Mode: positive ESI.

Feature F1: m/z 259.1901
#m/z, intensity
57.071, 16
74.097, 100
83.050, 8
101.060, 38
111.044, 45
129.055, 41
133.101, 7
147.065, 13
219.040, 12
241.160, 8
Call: The ion is C14H27O4+. (p = 1.00). Eluted at 5.6 min.
Annotated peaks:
- m/z 57.071 C4H9+
- m/z 83.050 C5H7O+
- m/z 101.060 C5H9O2+
- m/z 111.044 C6H7O2+
- m/z 129.055 C6H9O3+
- m/z 133.101 C10H13+
- m/z 147.065 C6H11O4+

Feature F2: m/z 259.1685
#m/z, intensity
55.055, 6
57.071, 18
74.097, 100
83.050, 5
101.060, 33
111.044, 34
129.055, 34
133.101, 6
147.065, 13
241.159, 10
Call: Best ion formula, uncertain: C17H23O2+. Another ion of the same compound would help confirm this. Much of the strong signal is not assigned to this ion. Eluted at 5.6 min.

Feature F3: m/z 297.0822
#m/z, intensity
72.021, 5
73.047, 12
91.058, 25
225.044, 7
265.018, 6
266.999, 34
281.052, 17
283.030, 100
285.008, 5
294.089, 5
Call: Reads as iron adduct ion (FeC10H25O4S+). (p = 0.68). Eluted at 5.7 min.

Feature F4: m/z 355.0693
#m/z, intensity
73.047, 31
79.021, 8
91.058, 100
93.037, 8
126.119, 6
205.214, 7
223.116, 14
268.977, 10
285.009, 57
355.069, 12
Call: Likely siloxane background ion. (p = 0.95). Eluted at 5.7 min.

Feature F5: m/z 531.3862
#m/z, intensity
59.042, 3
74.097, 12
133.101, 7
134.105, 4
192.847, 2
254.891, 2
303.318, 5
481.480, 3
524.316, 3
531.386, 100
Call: The ion is C27H56NaO8+. Another ion of the same compound would help confirm this. Eluted at 5.8 min.

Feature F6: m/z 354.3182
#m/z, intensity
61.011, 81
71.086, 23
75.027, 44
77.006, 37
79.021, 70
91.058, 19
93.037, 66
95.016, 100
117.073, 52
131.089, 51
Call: No confident match or formula. Eluted at 6.0 min.

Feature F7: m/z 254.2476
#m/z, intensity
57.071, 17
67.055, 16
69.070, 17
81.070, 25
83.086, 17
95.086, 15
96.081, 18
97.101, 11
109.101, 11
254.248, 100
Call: Likely formula C16H31NO ([M+H]+, ion C16H32NO+). (p = 0.74). Eluted at 6.0 min.
Annotated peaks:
- m/z 57.071 C4H9+
- m/z 67.055 C5H7+
- m/z 69.070 C5H9+
- m/z 81.070 C6H9+
- m/z 83.086 C6H11+
- m/z 95.086 C7H11+
- m/z 96.081 C6H10N+
- m/z 97.101 C7H13+
- m/z 109.101 C8H13+
- m/z 254.248 C16H32NO+ precursor

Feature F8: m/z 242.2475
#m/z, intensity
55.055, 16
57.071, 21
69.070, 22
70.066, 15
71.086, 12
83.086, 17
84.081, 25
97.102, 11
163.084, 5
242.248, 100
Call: Likely formula C15H31NO ([M+H]+, ion C15H32NO+). (p = 0.90). Eluted at 6.1 min.
Annotated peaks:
- m/z 55.055 C4H7+
- m/z 57.071 C4H9+
- m/z 69.070 C5H9+
- m/z 70.066 C4H8N+
- m/z 71.086 C5H11+
- m/z 83.086 C6H11+
- m/z 84.081 C5H10N+
- m/z 97.102 C7H13+
- m/z 242.248 C15H32NO+ precursor

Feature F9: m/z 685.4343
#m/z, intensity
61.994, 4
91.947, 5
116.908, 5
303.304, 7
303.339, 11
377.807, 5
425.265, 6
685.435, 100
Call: The ion is C42H63NaO4P+. Another ion of the same compound would help confirm this. Eluted at 6.4 min.

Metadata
Species: Pseudomonas donghuensis
MS platform: Q Exactive HF
Strain: SVBP6
Genotype: wild type
Study: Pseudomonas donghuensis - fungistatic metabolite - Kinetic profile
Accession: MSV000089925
